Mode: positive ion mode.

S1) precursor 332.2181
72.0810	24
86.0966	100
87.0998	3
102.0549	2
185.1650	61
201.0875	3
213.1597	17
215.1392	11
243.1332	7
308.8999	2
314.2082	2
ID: Tentatively Leu-Val-Thr, CC(C)CC(N)C(=O)NC(C(=O)NC(C(=O)O)C(C)O)C(C)C or a related isomer (C15H29N3O5, [M+H]+). Class: Polypeptides. It comes off at 0.7 min.
Chance of each structure for C15H29N3O5 [M+H]+: Leu-Val-Thr, CC(C)CC(N)C(=O)NC(C(=O)NC(C(=O)O)C(C)O)C(C)C 9%; Val-Leu-Thr, CC(C)CC(NC(=O)C(N)C(C)C)C(=O)NC(C(=O)O)C(C)O 5%; Ile-Val-Thr, CCC(C)C(N)C(=O)NC(C(=O)NC(C(=O)O)C(C)O)C(C)C 4%; none of these 82%
Peak assignments: m/z 72.0810 C4H10N+; m/z 86.0966 C5H12N+; m/z 185.1650 C10H21N2O+ (C5H9NO4 lost); m/z 213.1597 C11H21N2O2+ (C4H9NO3 lost); m/z 215.1392 C10H19N2O3+ (C5H11NO2 lost); m/z 243.1332 C11H19N2O4+ (C4H11NO lost)

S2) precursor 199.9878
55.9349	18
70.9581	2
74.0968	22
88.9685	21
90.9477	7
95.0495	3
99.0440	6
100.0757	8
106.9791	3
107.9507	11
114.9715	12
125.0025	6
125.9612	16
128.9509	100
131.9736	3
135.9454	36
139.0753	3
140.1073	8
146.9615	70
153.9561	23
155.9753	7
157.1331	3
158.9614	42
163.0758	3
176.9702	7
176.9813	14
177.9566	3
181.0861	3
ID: Likely inorganic or metal-containing ion. It comes off at 0.7 min.

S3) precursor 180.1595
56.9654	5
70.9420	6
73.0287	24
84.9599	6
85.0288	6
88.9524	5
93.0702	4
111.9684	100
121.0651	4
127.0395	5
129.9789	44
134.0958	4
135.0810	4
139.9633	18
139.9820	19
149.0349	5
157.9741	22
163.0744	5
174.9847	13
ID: Likely inorganic or metal-containing ion. It comes off at 0.8 min.

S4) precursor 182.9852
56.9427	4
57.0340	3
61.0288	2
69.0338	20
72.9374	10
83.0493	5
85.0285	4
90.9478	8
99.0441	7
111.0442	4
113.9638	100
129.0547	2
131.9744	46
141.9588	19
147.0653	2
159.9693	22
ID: Likely inorganic or metal-containing ion. It comes off at 0.8 min.

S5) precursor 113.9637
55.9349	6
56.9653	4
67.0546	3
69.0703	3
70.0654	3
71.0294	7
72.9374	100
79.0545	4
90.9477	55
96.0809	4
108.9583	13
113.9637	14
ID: Reads as iron adduct ion (FeC2H4NO+). It comes off at 0.9 min.

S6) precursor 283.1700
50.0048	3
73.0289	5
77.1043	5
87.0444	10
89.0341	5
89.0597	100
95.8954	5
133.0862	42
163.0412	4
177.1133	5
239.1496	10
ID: Small ions: 133.0862 C6H13O3+, 89.0597 C4H9O2+, 87.0444 C4H7O2+. Often a marker: 133.0862 (polyethylene glycol unit), 89.0597 (polyethylene glycol unit); isomers are possible. It comes off at 0.7 min.

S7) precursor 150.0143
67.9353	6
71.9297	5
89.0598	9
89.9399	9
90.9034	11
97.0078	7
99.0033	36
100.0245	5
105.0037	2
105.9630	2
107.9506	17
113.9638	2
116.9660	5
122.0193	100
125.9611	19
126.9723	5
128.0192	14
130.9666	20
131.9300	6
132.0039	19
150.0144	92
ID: Likely inorganic or metal-containing ion. A better scan would help confirm this. It comes off at 0.8 min.

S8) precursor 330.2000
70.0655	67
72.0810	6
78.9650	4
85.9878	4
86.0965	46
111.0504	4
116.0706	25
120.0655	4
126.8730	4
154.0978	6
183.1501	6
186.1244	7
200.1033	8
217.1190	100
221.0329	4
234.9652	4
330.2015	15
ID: Tentatively Ile-Pro-Thr, CCC(C)C(N)C(=O)N1CCCC1C(=O)NC(C(=O)O)C(C)O or a related isomer (C15H27N3O5, [M+H]+). Class: Carboxylic acids and derivatives. It comes off at 0.9 min.
Chance of each structure for C15H27N3O5 [M+H]+: Ile-Pro-Thr, CCC(C)C(N)C(=O)N1CCCC1C(=O)NC(C(=O)O)C(C)O 59%; Leu-Pro-Thr, CC(C)CC(N)C(=O)N1CCCC1C(=O)NC(C(=O)O)C(C)O 12%; none of these 29%
Peak assignments: m/z 70.0655 C4H8N+; m/z 72.0810 C4H10N+; m/z 86.0965 C5H12N+; m/z 116.0706 C5H10NO2+; m/z 120.0655 C4H10NO3+; m/z 154.0978 C7H12N3O+ (C8H16O4 lost); m/z 183.1501 C10H19N2O+ (C5H9NO4 lost); m/z 186.1244 C8H16N3O2+ (C7H12O3 lost); m/z 200.1033 C8H14N3O3+ (C7H14O2 lost); m/z 217.1190 C9H17N2O4+ (C6H11NO lost); m/z 330.2015 C15H28N3O5+ (precursor)

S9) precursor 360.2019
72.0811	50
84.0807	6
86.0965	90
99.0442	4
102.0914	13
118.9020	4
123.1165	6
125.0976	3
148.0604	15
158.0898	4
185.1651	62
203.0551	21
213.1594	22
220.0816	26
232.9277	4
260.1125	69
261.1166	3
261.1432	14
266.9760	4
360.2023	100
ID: C17H30NO7+; most likely C17H29NO7 as [M+H]+. No structure assigned. A better scan would help confirm this. It comes off at 0.7 min.
Chance of each structure for C17H29NO7 [M+H]+: CC1(C)CC(OC(=O)CC(CC(=O)O)C(=O)O)CC(C)(C)N1CCO (in silico) 11%; none of these 89%
Peak assignments: m/z 72.0811 C4H10N+; m/z 84.0807 C5H10N+; m/z 86.0965 C5H12N+; m/z 99.0442 C5H7O2+; m/z 102.0914 C5H12NO+; m/z 123.1165 C9H15+; m/z 148.0604 C5H10NO4+; m/z 203.0551 C8H11O6+ (C9H19NO lost); m/z 220.0816 C8H14NO6+ (C9H16O lost); m/z 260.1125 C11H18NO6+ (C6H12O lost); m/z 360.2023 C17H30NO7+ (precursor)

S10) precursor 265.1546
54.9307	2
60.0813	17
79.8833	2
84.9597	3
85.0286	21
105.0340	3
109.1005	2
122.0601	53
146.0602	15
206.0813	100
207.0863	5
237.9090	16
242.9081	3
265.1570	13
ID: Tentative composition C14H21N2O3+. It comes off at 0.8 min.
Chance of each structure for C14H21N2O3 [M]+: [(2R)-2-benzamido-3-carboxypropyl]-trimethylazanium, C[N+](C)(C)CC(CC(=O)O)NC(=O)c1ccccc1 11%; none of these 89%
Peak assignments: m/z 60.0813 C3H10N+; m/z 85.0286 C4H5O2+ (C10H16N2O lost); m/z 122.0601 C7H8NO+ (C7H13NO2 lost); m/z 146.0602 C9H8NO+ (C5H13NO2 lost); m/z 206.0813 C11H12NO3+ (C3H9N lost); m/z 265.1570 C14H21N2O3+ (precursor)

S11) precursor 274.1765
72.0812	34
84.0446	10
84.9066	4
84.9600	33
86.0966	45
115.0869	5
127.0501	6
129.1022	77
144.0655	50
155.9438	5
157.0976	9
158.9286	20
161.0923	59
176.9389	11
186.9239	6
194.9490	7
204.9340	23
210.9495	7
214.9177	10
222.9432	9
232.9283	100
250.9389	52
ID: C12H24N3O4+; most likely C12H23N3O4 as [M+H]+. No structure assigned. A better scan would help confirm this. It comes off at 0.8 min.
Chance of each structure for C12H23N3O4 [M+H]+: Gly-Val-Val, CC(C)C(NC(=O)C(NC(=O)CN)C(C)C)C(=O)O 29%; Val-Gly-Val, CC(C)C(N)C(=O)NCC(=O)NC(C(=O)O)C(C)C 4%; none of these 67%
Peak assignments: m/z 72.0812 C4H10N+; m/z 84.0446 C4H6NO+ (C8H18N2O3 lost); m/z 86.0966 C5H12N+ (C7H12N2O4 lost); m/z 115.0869 C5H11N2O+ (C7H13NO3 lost); m/z 127.0501 C5H7N2O2+ (C7H17NO2 lost); m/z 129.1022 C6H13N2O+ (C6H11NO3 lost); m/z 144.0655 C6H10NO3+ (C6H14N2O lost); m/z 157.0976 C7H13N2O2+ (C5H11NO2 lost); m/z 161.0923 C6H13N2O3+ (C6H11NO lost)

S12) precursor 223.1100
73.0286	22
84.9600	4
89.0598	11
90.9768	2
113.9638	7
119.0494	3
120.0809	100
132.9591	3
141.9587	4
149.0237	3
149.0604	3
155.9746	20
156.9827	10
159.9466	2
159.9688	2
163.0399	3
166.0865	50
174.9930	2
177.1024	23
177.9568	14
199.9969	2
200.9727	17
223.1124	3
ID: Small ions: 89.0598 C4H9O2+, 73.0286 C3H5O2+. It comes off at 0.9 min.

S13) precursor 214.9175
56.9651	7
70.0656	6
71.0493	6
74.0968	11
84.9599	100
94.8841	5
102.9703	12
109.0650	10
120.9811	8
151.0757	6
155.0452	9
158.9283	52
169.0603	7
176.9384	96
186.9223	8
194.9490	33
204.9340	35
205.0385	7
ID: Likely inorganic or metal-containing ion. It comes off at 0.8 min.

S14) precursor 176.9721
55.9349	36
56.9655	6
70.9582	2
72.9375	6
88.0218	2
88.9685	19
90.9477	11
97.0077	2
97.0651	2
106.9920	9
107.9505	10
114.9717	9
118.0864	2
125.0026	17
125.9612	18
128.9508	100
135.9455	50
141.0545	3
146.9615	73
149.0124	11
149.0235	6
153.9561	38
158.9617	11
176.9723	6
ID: Likely inorganic or metal-containing ion. It comes off at 0.7 min.

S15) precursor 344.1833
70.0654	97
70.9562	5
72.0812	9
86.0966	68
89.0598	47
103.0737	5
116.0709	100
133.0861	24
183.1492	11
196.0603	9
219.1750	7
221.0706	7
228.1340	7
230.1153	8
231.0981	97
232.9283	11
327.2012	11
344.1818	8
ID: C15H26N3O6+; most likely C15H25N3O6 as [M+H]+. No structure assigned. It comes off at 0.7 min.
Chance of each structure for C15H25N3O6 [M+H]+: Leu-Asp-Pro, CC(C)CC(N)C(=O)NC(CC(=O)O)C(=O)N1CCCC1C(=O)O 8%; Ile-Asp-Pro, CCC(C)C(N)C(=O)NC(CC(=O)O)C(=O)N1CCCC1C(=O)O 6%; none of these 86%
Peak assignments: m/z 70.0654 C4H8N+; m/z 72.0812 C4H10N+; m/z 86.0966 C5H12N+; m/z 89.0598 C4H9O2+; m/z 116.0709 C5H10NO2+; m/z 133.0861 C6H13O3+; m/z 183.1492 C10H19N2O+ (C5H7NO5 lost); m/z 196.0603 C9H10NO4+ (C6H16N2O2 lost); m/z 228.1340 C10H18N3O3+ (C5H8O3 lost); m/z 231.0981 C9H15N2O5+ (C6H11NO lost); m/z 344.1818 C15H26N3O6+ (precursor)

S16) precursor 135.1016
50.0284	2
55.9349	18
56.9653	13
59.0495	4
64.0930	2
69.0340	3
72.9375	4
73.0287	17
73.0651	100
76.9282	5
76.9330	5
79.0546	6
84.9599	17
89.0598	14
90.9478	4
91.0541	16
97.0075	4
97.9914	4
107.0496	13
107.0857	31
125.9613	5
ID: Tentatively 2-(2-Ethoxyethoxy)ethanol, CCOCCOCCO (C6H14O3, [M+H]+). It comes off at 0.7 min.
Chance of each structure for C6H14O3 [M+H]+: 2-(2-Ethoxyethoxy)ethanol, CCOCCOCCO 61%; none of these 39%
Peak assignments: m/z 73.0287 C3H5O2+ (C3H10O lost); m/z 73.0651 C4H9O+ (C2H6O2 lost); m/z 89.0598 C4H9O2+ (C2H6O lost)

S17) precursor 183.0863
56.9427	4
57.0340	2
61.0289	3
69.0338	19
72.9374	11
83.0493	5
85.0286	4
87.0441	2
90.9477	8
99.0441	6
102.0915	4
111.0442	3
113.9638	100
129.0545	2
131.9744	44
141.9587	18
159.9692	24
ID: Ion formula C6H15O6+; adduct and structure open. Much of the strong signal is not assigned to this ion. It comes off at 0.7 min.

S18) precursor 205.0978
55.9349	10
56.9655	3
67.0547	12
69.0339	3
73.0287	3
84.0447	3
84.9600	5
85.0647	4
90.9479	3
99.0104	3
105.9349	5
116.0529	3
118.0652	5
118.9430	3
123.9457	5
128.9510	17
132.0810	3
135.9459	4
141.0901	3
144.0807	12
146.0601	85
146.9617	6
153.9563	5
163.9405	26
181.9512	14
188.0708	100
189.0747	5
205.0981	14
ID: C11H13N2O2+; most likely C11H12N2O2 as [M+H]+. No structure assigned. A better scan would help confirm this. It comes off at 0.8 min.
Chance of each structure for C11H12N2O2 [M+H]+: Tryptophan, NC(Cc1c[nH]c2ccccc12)C(=O)O 19%; 2-(1H-indol-3-ylmethylamino)acetic acid, O=C(O)CNCc1c[nH]c2ccccc12 9%; none of these 72%
Peak assignments: m/z 67.0547 C5H7+ (C6H6N2O2 lost); m/z 85.0647 C5H9O+ (C6H4N2O lost); m/z 118.0652 C8H8N+ (C3H5NO2 lost); m/z 144.0807 C10H10N+ (CH3NO2 lost); m/z 146.0601 C9H8NO+ (C2H5NO lost); m/z 188.0708 C11H10NO2+ (NH3 lost); m/z 205.0981 C11H13N2O2+ (precursor)

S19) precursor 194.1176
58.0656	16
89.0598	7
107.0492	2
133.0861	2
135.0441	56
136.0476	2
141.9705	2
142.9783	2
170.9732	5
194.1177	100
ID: C11H16NO2+; most likely C11H16NO2 as [M]+. No structure assigned. It comes off at 0.8 min.
Chance of each structure for C11H16NO2 [M]+: (4-carboxyphenyl)methyl-trimethylazanium, C[N+](C)(C)Cc1ccc(C(=O)O)cc1 57%; (3-carboxyphenyl)methyl-trimethylazanium, C[N+](C)(C)Cc1cccc(C(=O)O)c1 6%; none of these 37%
Peak assignments: m/z 58.0656 C3H8N+ (C8H8O2 lost); m/z 107.0492 C7H7O+ (C4H9NO lost); m/z 135.0441 C8H7O2+ (C3H9N lost); m/z 194.1177 C11H16NO2+ (precursor)

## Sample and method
Source given for the study: environmental samples
Acquired on: Q Exactive
Preparation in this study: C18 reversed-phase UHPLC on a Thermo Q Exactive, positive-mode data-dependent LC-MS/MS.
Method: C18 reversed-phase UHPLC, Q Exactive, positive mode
Data set: EMP 500 Metabolomics
Keywords: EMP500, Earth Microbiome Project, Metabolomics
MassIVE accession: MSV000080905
